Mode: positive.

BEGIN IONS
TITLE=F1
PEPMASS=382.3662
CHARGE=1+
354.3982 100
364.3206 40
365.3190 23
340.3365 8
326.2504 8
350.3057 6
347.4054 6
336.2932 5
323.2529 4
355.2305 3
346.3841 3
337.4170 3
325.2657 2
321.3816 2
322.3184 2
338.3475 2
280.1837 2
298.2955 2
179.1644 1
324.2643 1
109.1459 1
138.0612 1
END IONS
Best ion formula, uncertain: C24H48NO2+. This scan alone may not settle the call. Some main peaks are unassigned, so the spectrum may be mixed. RT = 27.7 min

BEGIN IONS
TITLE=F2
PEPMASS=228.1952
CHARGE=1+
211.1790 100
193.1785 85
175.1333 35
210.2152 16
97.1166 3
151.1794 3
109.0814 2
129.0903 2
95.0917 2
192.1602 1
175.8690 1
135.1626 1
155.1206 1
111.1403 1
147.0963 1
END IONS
Best ion formula, uncertain: C13H26NO2+. Some main peaks are unassigned, so the spectrum may be mixed. RT = 27.8 min

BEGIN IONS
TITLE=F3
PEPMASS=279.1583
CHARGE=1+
149.0229 100 C8H5O3+
109.1009 8 C8H13+
95.0854 6 C7H11+
137.0957 5 C9H13O+
261.2206 4
137.1320 4
111.0798 4
123.1166 4
121.1009 4
135.1163 3
123.0803 3
107.0855 3
149.1331 3
97.0647 2
139.1115 2
97.1008 2
153.1267 2
261.2565 2
111.1164 2
125.0966 2
163.1106 2
93.0699 2
END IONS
Ion C16H23O4+, likely [M+H]+ of C16H22O4; structure open. Likely class: Benzene and substituted derivatives. Confidence 0.94. RT = 27.9 min.
Candidates for C16H22O4 [M+H]+, with the chance of each: 30% Dibutyl phthalate, CCCCOC(=O)c1ccccc1C(=O)OCCCC; 7% Diisobutyl phthalate, CC(C)COC(=O)c1ccccc1C(=O)OCC(C)C; 5% MEHP, CCCCC(CC)COC(=O)c1ccccc1C(=O)O; 58% other

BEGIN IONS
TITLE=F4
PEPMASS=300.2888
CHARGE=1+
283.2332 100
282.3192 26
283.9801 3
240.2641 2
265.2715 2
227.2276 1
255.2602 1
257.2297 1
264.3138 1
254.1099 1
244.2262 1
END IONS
The ion is C18H38NO2+. Some main peaks are unassigned, so the spectrum may be mixed. RT = 28.0 min

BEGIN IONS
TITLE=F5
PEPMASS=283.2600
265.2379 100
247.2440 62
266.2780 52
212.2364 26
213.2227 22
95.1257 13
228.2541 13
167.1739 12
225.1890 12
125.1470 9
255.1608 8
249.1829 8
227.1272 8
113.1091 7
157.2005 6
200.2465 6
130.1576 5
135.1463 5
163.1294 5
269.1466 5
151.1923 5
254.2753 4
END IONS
Best ion formula, uncertain: C18H35O2+. This scan alone may not settle the call. RT = 28.0 min

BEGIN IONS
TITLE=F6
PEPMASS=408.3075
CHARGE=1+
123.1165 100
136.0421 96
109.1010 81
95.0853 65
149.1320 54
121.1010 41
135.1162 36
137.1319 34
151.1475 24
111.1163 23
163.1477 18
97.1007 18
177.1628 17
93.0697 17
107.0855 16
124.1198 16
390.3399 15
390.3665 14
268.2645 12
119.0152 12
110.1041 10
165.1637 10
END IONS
Low-mass fragments fit 165.1637 C12H21+, 163.1477 C12H19+, 151.1475 C11H19+, 149.1320 C11H17+, 137.1319 C10H17+, 135.1162 C10H15+, 123.1165 C9H15+, 121.1010 C9H13+, 111.1163 C8H15+, 109.1010 C8H13+, 107.0855 C8H11+, 97.1007 C7H13+, 95.0853 C7H11+, 93.0697 C7H9+. No formula scored well. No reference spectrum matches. RT = 28.0 min

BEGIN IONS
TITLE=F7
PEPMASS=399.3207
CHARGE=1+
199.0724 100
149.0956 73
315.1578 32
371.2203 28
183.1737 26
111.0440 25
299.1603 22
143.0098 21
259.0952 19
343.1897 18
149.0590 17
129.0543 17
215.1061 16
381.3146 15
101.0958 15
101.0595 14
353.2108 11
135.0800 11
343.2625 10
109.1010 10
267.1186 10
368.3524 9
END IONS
Low-mass fragments fit 111.0440 C6H7O2+, 109.1010 C8H13+. No formula scored well. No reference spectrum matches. RT = 28.1 min

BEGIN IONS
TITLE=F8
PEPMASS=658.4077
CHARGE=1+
285.1474 100 C18H21O3+
341.2098 96 C22H29O3+
135.0799 51 C9H11O+
133.0643 11 C9H9O+
189.1267 6 C13H17O+
191.1060 3
173.0955 2
227.1998 1
107.0489 1
151.0750 1
163.1111 1
133.0858 1
END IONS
Ion C41H56NO6+, likely [M+NH4]+ of C41H52O6; structure open. Likely class: Benzene and substituted derivatives. Confidence 0.87. RT = 28.2 min.
Candidates for C41H52O6 [M+NH4]+, with the chance of each: 22% CC(C)(C)c1ccc(OCC(O)COc2ccc(C(C)(C)c3ccc(OCC(O)COc4ccc(C(C)(C)C)cc4)cc3)cc2)cc1 (in silico); 78% other

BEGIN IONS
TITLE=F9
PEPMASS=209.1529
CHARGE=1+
209.1530 100 C13H21O2+ precursor
95.0853 18 C7H11+
173.1320 17 C13H17+
191.1425 17 C13H19O+
149.1321 13 C11H17+
107.0853 9 C8H11+
163.1476 7 C12H19+
109.1009 6 C8H13+
100.1119 6
182.1898 5
131.0852 5 C10H11+
93.0697 4 C7H9+
147.1165 4 C11H15+
135.0801 3 C9H11O+
121.1008 3 C9H13+
97.0646 3 C6H9O+
149.0957 3 C10H13O+
133.1010 3 C10H13+
166.1222 2
111.0802 2 C7H11O+
109.0646 2 C7H9O+
135.1165 2 C10H15+
END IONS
Ion C13H21O2+, likely [M+H]+ of C13H20O2; structure open. Confidence 0.75. RT = 28.2 min

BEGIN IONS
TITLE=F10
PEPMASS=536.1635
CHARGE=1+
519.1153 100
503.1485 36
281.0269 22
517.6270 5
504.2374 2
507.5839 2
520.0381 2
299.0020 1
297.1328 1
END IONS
Reads as siloxane background ion. This scan alone may not settle the call. Confidence 0.93. RT = 28.2 min

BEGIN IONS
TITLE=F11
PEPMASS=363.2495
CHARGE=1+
363.2495 100 C20H36NaO4+ precursor
251.1247 67 C12H20NaO4+
138.9997 22 C4H4NaO4+
251.1969 16 C14H28NaO2+
149.0229 5
123.1164 1
109.1012 1
95.0852 1
121.1008 1
END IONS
[M+Na]+ of C20H36O4; probably Bis(2-ethylhexyl), CCCCC(CC)COC(=O)C=CC(=O)OCC(CC)CCCC or a near isomer. Likely class: Fatty Acyls. Confidence 0.76. RT = 28.3 min.
Candidates for C20H36O4 [M+Na]+, with the chance of each: 48% Bis(2-ethylhexyl), CCCCC(CC)COC(=O)C=CC(=O)OCC(CC)CCCC; 7% 2-Butenedioic acid (2Z)-, dioctyl ester, CCCCCCCCOC(=O)C=CC(=O)OCCCCCCCC; 3% bis(6-methylheptyl) (Z)-but-2-enedioate, CC(C)CCCCCOC(=O)C=CC(=O)OCCCCCC(C)C; 42% other

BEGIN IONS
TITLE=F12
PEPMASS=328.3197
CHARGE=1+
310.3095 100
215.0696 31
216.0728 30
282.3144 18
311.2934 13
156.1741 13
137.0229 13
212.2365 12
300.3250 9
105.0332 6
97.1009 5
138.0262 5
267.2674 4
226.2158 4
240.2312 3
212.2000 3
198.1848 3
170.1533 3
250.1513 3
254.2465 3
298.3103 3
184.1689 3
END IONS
Losses from the precursor: NH3 to 311.2934, H2O to 310.3095, CH2O2 to 282.3144. Low-mass fragments fit 156.1741 C10H22N+. No formula scored well. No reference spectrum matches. RT = 28.3 min

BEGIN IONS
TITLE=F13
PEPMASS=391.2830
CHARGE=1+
149.0228 100 C8H5O3+
109.1009 35 C8H13+
123.1164 30 C9H15+
149.0595 18 C9H9O2+
95.0853 17 C7H11+
137.0955 17 C9H13O+
111.1165 15 C8H15+
97.1010 14 C7H13+
123.0801 12 C8H11O+
333.3132 11
167.0327 10 C8H7O4+
373.3395 10
163.1476 10 C12H19+
137.1321 10 C10H17+
151.1477 9 C11H19+
121.1009 8 C9H13+
135.1168 8 C10H15+
261.1474 8 C16H21O3+
149.1323 8 C11H17+
125.0956 7 C8H13O+
191.1788 7 C14H23+
125.1322 6 C9H17+
END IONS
Best ion formula, uncertain: C24H39O4+. Confidence 0.84. RT = 28.5 min

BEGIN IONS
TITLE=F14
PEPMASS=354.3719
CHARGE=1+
336.3598 100 C23H46N+
337.3174 22
319.3271 14
309.3584 10
294.3128 9
326.3019 4
318.3415 4
295.2795 4
291.3159 3
123.1547 2
312.3235 2
267.1622 2
284.3439 2
109.1303 2
211.2302 2
298.3048 2
323.3838 2
111.1068 1
125.1339 1
308.3517 1
207.2266 1
END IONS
Best ion formula, uncertain: C23H48NO+. Confidence 0.78. RT = 28.5 min

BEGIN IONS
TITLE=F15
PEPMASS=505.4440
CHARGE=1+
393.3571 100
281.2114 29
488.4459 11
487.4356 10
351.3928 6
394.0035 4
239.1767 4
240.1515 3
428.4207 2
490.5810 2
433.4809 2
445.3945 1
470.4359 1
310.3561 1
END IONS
Losses from the precursor: H2O to 487.4356. Formula candidates: C30H57N4O2+, score 0.13. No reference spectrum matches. RT = 28.5 min

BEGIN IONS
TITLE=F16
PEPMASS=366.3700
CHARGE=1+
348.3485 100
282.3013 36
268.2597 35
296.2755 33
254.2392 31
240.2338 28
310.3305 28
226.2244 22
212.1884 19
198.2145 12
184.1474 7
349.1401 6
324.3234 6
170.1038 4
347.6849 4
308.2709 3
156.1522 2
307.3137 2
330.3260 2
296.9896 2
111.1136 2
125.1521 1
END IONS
The ion is C24H48NO+. This scan alone may not settle the call. Some main peaks are unassigned, so the spectrum may be mixed. RT = 28.6 min

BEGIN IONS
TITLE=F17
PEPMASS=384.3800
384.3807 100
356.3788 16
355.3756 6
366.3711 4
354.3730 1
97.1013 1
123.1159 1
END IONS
Best ion formula, uncertain: C24H50NO2+. RT = 28.7 min

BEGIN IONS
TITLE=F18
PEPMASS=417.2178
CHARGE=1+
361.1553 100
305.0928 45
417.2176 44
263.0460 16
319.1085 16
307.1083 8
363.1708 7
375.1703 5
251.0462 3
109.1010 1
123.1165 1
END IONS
Losses from the precursor: C4H8 to 361.1553. Formula candidates: C24H34O4P+, score 0.15. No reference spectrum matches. RT = 28.8 min

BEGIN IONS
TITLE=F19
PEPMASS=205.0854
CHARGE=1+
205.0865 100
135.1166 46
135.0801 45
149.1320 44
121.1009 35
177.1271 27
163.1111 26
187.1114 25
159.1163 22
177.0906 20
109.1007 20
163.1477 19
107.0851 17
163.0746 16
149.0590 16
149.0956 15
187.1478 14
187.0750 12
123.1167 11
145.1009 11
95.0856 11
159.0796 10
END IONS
The ion is C12H13O3+. RT = 28.8 min

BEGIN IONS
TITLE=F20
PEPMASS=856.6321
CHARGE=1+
227.1999 100 C14H27O2+
199.1686 98 C12H23O2+
769.4714 3
184.0728 2
133.0855 1
243.1947 1
271.2262 1
END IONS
Ion C44H90NO14+, likely [M+NH4]+ of C44H86O14; structure open. Confidence 0.75. RT = 28.8 min.
Candidates for C44H86O14 [M+NH4]+, with the chance of each: 45% CCCCCCCCCCCC(=O)OCCOCCOCCOCCOCCOCCOCCOCCOCCOCCOCCOC(=O)CCCCCCCCC; 55% other

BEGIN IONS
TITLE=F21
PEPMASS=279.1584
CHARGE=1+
149.0228 100 C8H5O3+
109.1011 5 C8H13+
95.0853 5 C7H11+
121.1006 4
261.2206 4
123.1165 3
177.1623 3
107.0856 2
97.1011 2
149.1324 2
137.0953 2
243.2088 2
97.0644 2
109.0645 2
135.1157 2
135.0802 2
123.0800 2
261.2549 2
111.0800 2
111.0436 2
139.1109 2
177.1265 2
END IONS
Ion C16H23O4+, likely [M+H]+ of C16H22O4; structure open. Likely class: Benzene and substituted derivatives. Confidence 0.95. RT = 29.0 min.
Candidates for C16H22O4 [M+H]+, with the chance of each: 30% Dibutyl phthalate, CCCCOC(=O)c1ccccc1C(=O)OCCCC; 7% Diisobutyl phthalate, CC(C)COC(=O)c1ccccc1C(=O)OCC(C)C; 5% MEHP, CCCCC(CC)COC(=O)c1ccccc1C(=O)O; 58% other

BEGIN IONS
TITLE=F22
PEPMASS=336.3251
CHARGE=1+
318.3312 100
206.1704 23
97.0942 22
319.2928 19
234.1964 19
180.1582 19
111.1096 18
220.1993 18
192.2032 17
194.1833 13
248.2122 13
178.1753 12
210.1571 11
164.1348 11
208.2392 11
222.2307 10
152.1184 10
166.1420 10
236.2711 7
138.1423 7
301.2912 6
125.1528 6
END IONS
The ion is C22H42NO+. This scan alone may not settle the call. Some main peaks are unassigned, so the spectrum may be mixed. RT = 29.1 min

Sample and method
Species: Homo sapiens
Acquired on: LTQ Orbitrap Velos
Study design: Lipidomics of primary human lung fibroblasts infected with recombinant MERS coronavirus (icMERS-CoV) or mock-infected, sampled over a 0 to 48 h time course. The design aims to capture host lipid responses to infection.
Run details: material: primary lung fibroblasts; method: lipidomics LC-MS/MS, HSST3 column, positive mode; treatment: mock infection (control); time: 0 h
Study: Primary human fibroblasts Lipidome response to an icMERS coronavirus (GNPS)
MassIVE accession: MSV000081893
